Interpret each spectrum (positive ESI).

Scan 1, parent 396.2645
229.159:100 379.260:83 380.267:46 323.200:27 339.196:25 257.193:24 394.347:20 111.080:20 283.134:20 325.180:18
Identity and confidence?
Ranked ion formulas (unconfirmed): C24H34N3O2+ (81% of fragment height). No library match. RT 524 s.

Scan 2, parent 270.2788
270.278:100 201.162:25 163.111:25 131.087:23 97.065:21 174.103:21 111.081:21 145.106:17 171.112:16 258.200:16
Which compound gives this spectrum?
The ion is C17H36NO+. A better scan would help confirm this. Some main peaks are unassigned, so the spectrum may be mixed. RT 496 s.

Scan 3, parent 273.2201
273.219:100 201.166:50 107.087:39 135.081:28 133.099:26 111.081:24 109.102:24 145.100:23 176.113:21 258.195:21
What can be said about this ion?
Fragments: 201.166 C15H21+, 107.087 C8H11+. Best ion formula, uncertain: C19H29O+. RT 494 s.

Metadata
Mass spectrometer: maXis
Run type: blank
Project: Cave Bacteria Metabolic Profiling
